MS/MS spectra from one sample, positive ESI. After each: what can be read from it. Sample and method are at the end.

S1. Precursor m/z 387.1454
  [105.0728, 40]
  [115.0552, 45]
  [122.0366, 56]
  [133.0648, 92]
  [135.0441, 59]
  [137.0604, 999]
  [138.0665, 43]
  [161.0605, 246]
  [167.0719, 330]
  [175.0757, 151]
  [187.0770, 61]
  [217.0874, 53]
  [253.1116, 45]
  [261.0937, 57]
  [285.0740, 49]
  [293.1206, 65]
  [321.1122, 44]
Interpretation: Ion C21H23O7+, likely [M+H]+ of C21H22O7; structure open. Observed at 4.8 min.
Peak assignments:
  115.0552: C9H7+
  133.0648: C9H9O+
  135.0441: C8H7O2+
  137.0604: C8H9O2+
  161.0605: C10H9O2+
  167.0719: C9H11O3+
  175.0757: C11H11O2+
  187.0770: C12H11O2+
  217.0874: C13H13O3+
  261.0937: C18H13O2+
  293.1206: C19H17O3+ (C2H6O4 lost)

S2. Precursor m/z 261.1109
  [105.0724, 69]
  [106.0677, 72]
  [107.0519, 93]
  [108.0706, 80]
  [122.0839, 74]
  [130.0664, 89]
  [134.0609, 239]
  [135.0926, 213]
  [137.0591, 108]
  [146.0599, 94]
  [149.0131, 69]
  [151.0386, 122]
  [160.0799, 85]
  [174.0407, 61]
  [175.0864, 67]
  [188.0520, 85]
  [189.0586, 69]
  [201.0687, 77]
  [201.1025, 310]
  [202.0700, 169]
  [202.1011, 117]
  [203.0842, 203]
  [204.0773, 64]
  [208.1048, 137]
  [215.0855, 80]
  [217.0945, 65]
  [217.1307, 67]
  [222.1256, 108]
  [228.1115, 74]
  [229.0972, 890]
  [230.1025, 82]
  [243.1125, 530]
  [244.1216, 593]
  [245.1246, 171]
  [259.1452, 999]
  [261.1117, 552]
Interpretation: By mass alone: 135.0926 C8H11N2+, 130.0664 C9H8N+. Observed at 5.0 min.

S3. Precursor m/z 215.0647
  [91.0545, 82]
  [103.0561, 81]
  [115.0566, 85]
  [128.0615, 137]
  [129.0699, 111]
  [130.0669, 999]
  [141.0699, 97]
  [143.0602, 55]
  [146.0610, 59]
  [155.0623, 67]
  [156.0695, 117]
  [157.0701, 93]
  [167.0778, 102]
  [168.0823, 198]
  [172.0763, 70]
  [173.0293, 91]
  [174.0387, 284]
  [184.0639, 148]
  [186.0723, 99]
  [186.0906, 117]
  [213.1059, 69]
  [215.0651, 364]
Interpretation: Ion C12H11N2S+, likely [M+H]+ of C12H10N2S; structure open. Observed at 5.2 min.
Peak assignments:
  91.0545: C7H7+
  103.0561: C8H7+
  129.0699: C10H9+ (C2H2N2S lost)
  130.0669: C9H8N+ (C3H3NS lost)
  141.0699: C11H9+ (CH2N2S lost)
  155.0623: C10H7N2+ (C2H4S lost)
  156.0695: C10H8N2+•
  168.0823: C12H10N+ (HNS lost)
  174.0387: C10H8NS+ (C2H3N lost)
  215.0651: precursor
Structure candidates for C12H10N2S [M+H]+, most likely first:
  1-Methyl-3-(2-thiazolyl)-1H-indole, Cn1cc(-c2nccs2)c2ccccc21: 0.23
  none of these: 0.77

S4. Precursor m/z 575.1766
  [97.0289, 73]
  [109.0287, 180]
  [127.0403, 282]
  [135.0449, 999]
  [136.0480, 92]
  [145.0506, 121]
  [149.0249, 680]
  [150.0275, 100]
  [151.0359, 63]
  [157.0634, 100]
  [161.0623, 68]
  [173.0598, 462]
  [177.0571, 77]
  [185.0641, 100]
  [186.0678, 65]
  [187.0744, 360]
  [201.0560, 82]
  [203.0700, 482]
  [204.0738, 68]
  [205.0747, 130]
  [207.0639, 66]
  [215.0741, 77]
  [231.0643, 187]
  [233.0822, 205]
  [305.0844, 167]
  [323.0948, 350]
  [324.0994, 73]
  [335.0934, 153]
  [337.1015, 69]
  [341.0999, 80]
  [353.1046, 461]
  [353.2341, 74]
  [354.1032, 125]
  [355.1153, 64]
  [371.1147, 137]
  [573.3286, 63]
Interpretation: Ion C28H31O13+, likely [M+H]+ of C28H30O13; structure open. Observed at 5.2 min.
Peak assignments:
  97.0289: C5H5O2+
  109.0287: C6H5O2+
  127.0403: C6H7O3+
  135.0449: C8H7O2+
  145.0506: C6H9O4+
  149.0249: C8H5O3+
  173.0598: C11H9O2+
  177.0571: C10H9O3+
  201.0560: C12H9O3+
  233.0822: C13H13O4+
  305.0844: C19H13O4+
  323.0948: C19H15O5+
  335.0934: C20H15O5+
  337.1015: C9H21O13+
  353.1046: C20H17O6+
  371.1147: C20H19O7+
Structure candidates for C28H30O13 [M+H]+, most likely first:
  CC(=O)OCC1OC(OC2OC(c3ccc4c(c3)OCO4)C3COC(c4ccc5c(c4)OCO5)C23)C(O)C(O)C1O: 0.32
  none of these: 0.68

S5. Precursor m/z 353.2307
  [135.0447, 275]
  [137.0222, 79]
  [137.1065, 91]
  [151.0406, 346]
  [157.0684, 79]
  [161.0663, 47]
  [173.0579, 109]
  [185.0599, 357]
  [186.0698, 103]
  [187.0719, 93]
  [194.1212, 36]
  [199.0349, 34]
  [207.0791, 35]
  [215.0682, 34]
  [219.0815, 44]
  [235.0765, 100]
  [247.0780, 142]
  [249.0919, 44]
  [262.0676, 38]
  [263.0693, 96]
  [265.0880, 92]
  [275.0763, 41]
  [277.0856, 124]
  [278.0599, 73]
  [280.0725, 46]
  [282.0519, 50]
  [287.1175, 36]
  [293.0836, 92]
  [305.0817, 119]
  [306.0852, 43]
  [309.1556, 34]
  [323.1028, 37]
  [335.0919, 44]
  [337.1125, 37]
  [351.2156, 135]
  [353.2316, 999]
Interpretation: Ion formula probably C18H34NaO5+. This scan alone may not settle the call. Observed at 5.2 min.

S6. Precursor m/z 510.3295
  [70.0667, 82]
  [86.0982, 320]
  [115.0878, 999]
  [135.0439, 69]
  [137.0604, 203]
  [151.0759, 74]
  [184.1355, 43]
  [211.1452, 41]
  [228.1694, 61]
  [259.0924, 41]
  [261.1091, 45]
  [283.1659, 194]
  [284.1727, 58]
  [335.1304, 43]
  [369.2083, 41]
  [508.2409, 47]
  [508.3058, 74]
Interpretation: Ion formula probably C25H44N5O6+. The call may need more than this one scan. Observed at 5.2 min.
Peak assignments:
  70.0667: C4H8N+
  115.0878: C5H11N2O+
  137.0604: C8H9O2+
  151.0759: C9H11O2+
  184.1355: C10H18NO2+
  211.1452: C11H19N2O2+
  261.1091: C10H17N2O6+
  284.1727: C12H22N5O3+
Structure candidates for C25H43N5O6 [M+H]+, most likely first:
  CC(C)C(N)C(=O)NC(C(=O)NC(C(=O)N1CCCC1C(=O)N1CCCC1C(=O)O)C(C)C)C(C)C: 0.49
  none of these: 0.51

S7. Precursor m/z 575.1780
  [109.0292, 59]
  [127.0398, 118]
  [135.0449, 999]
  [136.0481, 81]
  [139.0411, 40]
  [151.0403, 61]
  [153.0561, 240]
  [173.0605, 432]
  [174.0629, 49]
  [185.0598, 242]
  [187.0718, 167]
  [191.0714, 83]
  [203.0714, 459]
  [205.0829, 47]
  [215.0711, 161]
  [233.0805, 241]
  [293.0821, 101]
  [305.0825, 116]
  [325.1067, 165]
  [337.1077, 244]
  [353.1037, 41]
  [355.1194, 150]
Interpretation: Ion C28H31O13+, likely [M+H]+ of C28H30O13; structure open. Likely class: Lignan glycosides. Observed at 5.3 min.
Peak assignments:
  109.0292: C6H5O2+
  127.0398: C6H7O3+
  135.0449: C8H7O2+
  151.0403: C8H7O3+
  153.0561: C8H9O3+
  173.0605: C11H9O2+
  185.0598: C12H9O2+
  191.0714: C11H11O3+
  203.0714: C12H11O3+
  215.0711: C13H11O3+
  293.0821: C18H13O4+
  305.0825: C19H13O4+
  337.1077: C20H17O5+
  353.1037: C20H17O6+
  355.1194: C20H19O6+
Structure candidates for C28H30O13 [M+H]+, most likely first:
  CC(=O)OCC1OC(Oc2cc3c(cc2C2OCC4C(c5ccc6c(c5)OCO6)OCC24)OCO3)C(O)C(O)C1O (in silico): 0.19
  none of these: 0.81

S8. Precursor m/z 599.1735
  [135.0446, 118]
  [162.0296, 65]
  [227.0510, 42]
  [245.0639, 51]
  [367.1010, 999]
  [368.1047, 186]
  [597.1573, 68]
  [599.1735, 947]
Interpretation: Ion C28H32NaO13+, likely [M+Na]+ of C28H32O13; structure open. Observed at 5.3 min.
Peak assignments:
  135.0446: C8H7O2+
  245.0639: C8H14NaO7+
  367.1010: C15H20NaO9+
  599.1735: precursor

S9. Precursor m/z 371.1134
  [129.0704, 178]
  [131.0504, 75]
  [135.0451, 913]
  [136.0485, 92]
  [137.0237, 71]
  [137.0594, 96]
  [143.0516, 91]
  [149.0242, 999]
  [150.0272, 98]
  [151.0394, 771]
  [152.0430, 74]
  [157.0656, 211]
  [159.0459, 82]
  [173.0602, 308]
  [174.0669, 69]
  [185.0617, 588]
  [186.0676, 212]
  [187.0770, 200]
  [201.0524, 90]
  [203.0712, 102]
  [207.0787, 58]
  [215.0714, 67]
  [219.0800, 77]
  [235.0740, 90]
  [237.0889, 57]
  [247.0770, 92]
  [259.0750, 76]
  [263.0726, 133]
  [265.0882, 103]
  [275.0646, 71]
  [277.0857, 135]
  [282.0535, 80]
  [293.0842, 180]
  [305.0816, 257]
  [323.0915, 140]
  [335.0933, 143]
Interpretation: [M+H]+ of C20H18O7; a weak lead is Oc1c(C2OCC3C(c4ccc5c(c4)OCO5)OCC23)ccc2c1OCO2 or something close to it. Observed at 5.4 min.
Peak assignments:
  129.0704: C10H9+
  131.0504: C9H7O+
  135.0451: C8H7O2+
  137.0237: C7H5O3+
  149.0242: C8H5O3+
  151.0394: C8H7O3+
  157.0656: C11H9O+
  159.0459: C10H7O2+
  173.0602: C11H9O2+
  185.0617: C12H9O2+
  187.0770: C12H11O2+
  203.0712: C12H11O3+
  215.0714: C13H11O3+
  247.0770: C17H11O2+
  263.0726: C17H11O3+
  265.0882: C17H13O3+
  293.0842: C18H13O4+ (C2H6O3 lost)
  305.0816: C19H13O4+ (CH6O3 lost)
  323.0915: C19H15O5+ (CH4O2 lost)
  335.0933: C20H15O5+ (2 H2O lost)
Structure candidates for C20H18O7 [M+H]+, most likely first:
  sesamolin, c1cc2c(cc1OC1OCC3C(c4ccc5c(c4)OCO5)OCC13)OCO2: 0.30
  Episesaminol, Oc1cc2c(cc1C1OCC3C(c4ccc5c(c4)OCO5)OCC13)OCO2: 0.30
  Oc1cc(C2OCC3C(c4ccc5c(c4)OCO5)OCC23)cc2c1OCO2: 0.05
  Oc1c(C2OCC3C(c4ccc5c(c4)OCO5)OCC23)ccc2c1OCO2: 0.05
  c1cc2c(cc1C1OCC3C(COC3c3ccc4c(c3)OCO4)O1)OCO2: 0.05
  none of these: 0.25

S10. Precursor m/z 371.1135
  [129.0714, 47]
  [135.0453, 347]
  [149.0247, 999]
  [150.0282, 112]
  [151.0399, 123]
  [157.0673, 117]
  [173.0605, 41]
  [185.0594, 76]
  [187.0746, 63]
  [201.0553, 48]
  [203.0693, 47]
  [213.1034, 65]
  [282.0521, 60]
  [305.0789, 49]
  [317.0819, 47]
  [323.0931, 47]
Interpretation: [M+H]+ of C20H18O7; a weak lead is OC1OCC2C(c3ccc4c(c3)OCO4)OC(c3ccc4c(c3)OCO4)C12 or something close to it. Likely class: Furanoid lignans. Observed at 5.4 min.
Peak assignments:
  129.0714: C10H9+
  135.0453: C8H7O2+
  149.0247: C8H5O3+
  151.0399: C8H7O3+
  173.0605: C11H9O2+
  201.0553: C12H9O3+
  317.0819: C20H13O4+ (3 H2O lost)
  323.0931: C19H15O5+ (CH4O2 lost)
Structure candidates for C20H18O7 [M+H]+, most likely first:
  Sesaminone, O=C(c1ccc2c(c1)OCO2)C1COC(c2ccc3c(c2)OCO3)C1CO: 0.15
  4-Hydroxysesamin, OC1OC(c2ccc3c(c2)OCO3)C2COC(c3ccc4c(c3)OCO4)C12: 0.09
  paulownin, OC12COC(c3ccc4c(c3)OCO4)C1COC2c1ccc2c(c1)OCO2: 0.07
  OC1OCC2C(c3ccc4c(c3)OCO4)OC(c3ccc4c(c3)OCO4)C12: 0.03
  OC1(c2ccc3c(c2)OCO3)OCC2C(c3ccc4c(c3)OCO4)OCC21 (in silico): 0.03
  none of these: 0.63

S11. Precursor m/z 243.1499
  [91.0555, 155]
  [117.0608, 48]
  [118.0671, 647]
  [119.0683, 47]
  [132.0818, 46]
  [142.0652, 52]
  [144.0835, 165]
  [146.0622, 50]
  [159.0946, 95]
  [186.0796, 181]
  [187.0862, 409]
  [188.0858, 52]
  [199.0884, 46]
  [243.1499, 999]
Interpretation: The ion is C15H19N2O+. This scan alone may not settle the call. Observed at 6.2 min.

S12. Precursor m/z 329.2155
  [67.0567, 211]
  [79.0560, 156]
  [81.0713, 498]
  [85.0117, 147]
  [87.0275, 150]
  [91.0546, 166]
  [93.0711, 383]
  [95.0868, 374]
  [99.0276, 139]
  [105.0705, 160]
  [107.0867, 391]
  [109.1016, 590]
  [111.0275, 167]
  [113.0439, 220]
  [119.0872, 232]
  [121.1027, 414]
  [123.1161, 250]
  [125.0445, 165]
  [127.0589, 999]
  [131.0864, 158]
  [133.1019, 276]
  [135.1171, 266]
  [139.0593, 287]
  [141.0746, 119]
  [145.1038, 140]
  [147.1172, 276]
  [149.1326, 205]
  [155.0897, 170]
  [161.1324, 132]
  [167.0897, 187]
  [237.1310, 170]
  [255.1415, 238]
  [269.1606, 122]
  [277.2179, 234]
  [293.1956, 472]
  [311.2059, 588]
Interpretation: Ion formula probably C18H33O3S+. Observed at 6.3 min.
Peak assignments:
  81.0713: C6H9+
  85.0117: C4H5S+
  87.0275: C4H7S+
  91.0546: C7H7+
  93.0711: C7H9+
  95.0868: C7H11+
  99.0276: C5H7S+
  105.0705: C8H9+
  107.0867: C8H11+
  109.1016: C8H13+
  111.0275: C6H7S+
  119.0872: C9H11+
  121.1027: C9H13+
  127.0589: C7H11S+
  131.0864: C10H11+
  133.1019: C10H13+
  135.1171: C10H15+
  139.0593: C8H11S+
  141.0746: C8H13S+
  147.1172: C11H15+
  149.1326: C11H17+
  155.0897: C9H15S+
  167.0897: C10H15S+
  255.1415: C14H23O2S+ (C4H10O lost)
  269.1606: C15H25O2S+ (C3H8O lost)
  277.2179: C18H29O2+ (H4OS lost)
  293.1956: C18H29OS+ (2 H2O lost)
  311.2059: C18H31O2S+ (H2O lost)

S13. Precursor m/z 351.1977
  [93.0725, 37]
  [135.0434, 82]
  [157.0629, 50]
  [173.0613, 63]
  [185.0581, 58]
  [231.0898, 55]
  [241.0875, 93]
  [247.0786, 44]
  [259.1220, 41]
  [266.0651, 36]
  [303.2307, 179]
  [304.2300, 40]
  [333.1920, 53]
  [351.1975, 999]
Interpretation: Ion formula probably C18H32NaO3S+. Another ion of the same compound would help confirm this. Observed at 6.4 min.
Peak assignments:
  135.0434: C6H8NaO2+
  241.0875: C10H18NaO3S+
  303.2307: C18H32NaO2+ (OS lost)
  351.1975: precursor

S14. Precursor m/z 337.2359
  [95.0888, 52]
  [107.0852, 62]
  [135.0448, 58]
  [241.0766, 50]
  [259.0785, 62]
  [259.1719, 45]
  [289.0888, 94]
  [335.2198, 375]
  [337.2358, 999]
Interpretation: Ion formula probably C18H34NaO4+. Observed at 6.4 min.

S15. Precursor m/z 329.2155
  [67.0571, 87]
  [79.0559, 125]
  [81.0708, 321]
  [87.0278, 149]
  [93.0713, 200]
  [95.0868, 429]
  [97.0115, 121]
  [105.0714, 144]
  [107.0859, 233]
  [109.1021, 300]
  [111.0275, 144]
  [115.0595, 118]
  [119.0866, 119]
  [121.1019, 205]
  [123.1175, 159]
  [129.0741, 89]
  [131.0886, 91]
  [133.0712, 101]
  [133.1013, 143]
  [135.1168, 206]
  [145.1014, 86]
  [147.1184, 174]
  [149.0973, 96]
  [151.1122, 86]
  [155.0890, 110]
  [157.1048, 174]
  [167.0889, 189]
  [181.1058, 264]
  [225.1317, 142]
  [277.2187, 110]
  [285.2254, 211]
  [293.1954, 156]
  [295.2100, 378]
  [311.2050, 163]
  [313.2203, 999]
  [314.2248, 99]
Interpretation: Ion formula probably C18H33O3S+. This scan alone may not settle the call. Observed at 6.4 min.
Peak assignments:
  79.0559: C6H7+
  81.0708: C6H9+
  87.0278: C4H7S+
  93.0713: C7H9+
  95.0868: C7H11+
  97.0115: C5H5S+
  105.0714: C8H9+
  107.0859: C8H11+
  109.1021: C8H13+
  111.0275: C6H7S+
  119.0866: C9H11+
  121.1019: C9H13+
  123.1175: C9H15+
  129.0741: C7H13S+
  133.1013: C10H13+
  135.1168: C10H15+
  145.1014: C11H13+
  147.1184: C11H15+
  149.0973: C10H13O+
  151.1122: C10H15O+
  155.0890: C9H15S+
  157.1048: C9H17S+
  181.1058: C11H17S+
  225.1317: C13H21OS+
  277.2187: C18H29O2+ (H4OS lost)
  285.2254: C17H33OS+ (CO2 lost)
  293.1954: C18H29OS+ (2 H2O lost)
  311.2050: C18H31O2S+ (H2O lost)

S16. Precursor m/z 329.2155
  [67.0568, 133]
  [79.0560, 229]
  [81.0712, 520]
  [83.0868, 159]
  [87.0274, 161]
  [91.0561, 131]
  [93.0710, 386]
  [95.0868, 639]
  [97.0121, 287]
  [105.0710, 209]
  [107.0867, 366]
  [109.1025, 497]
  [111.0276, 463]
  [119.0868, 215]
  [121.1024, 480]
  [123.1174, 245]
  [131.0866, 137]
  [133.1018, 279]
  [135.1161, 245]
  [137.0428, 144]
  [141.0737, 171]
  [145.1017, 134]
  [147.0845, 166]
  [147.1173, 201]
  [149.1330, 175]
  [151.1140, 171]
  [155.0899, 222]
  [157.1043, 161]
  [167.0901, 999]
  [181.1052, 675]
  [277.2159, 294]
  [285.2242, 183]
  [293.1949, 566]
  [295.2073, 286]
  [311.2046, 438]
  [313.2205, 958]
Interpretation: Ion formula probably C18H33O3S+. This scan alone may not settle the call. Observed at 6.5 min.
Peak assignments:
  81.0712: C6H9+
  83.0868: C6H11+
  87.0274: C4H7S+
  93.0710: C7H9+
  95.0868: C7H11+
  97.0121: C5H5S+
  105.0710: C8H9+
  107.0867: C8H11+
  109.1025: C8H13+
  111.0276: C6H7S+
  119.0868: C9H11+
  121.1024: C9H13+
  123.1174: C9H15+
  131.0866: C10H11+
  133.1018: C10H13+
  137.0428: C8H9S+
  141.0737: C8H13S+
  145.1017: C11H13+
  147.0845: C7H15OS+
  147.1173: C11H15+
  149.1330: C11H17+
  155.0899: C9H15S+
  167.0901: C10H15S+
  181.1052: C11H17S+
  293.1949: C18H29OS+ (2 H2O lost)
  311.2046: C18H31O2S+ (H2O lost)

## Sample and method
Source given for the study: food metagenome
Instrument: maXis
Study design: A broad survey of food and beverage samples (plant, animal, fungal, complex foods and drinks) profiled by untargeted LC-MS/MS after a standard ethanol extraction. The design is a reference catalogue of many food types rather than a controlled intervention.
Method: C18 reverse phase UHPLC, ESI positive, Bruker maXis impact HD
Material: Sesame_oil
Setting: liquid
Extract: ethanol-water (9:1)
Food category: food_source_plant
Data set: GFOP - Food - Beverage - Data set 1
Repository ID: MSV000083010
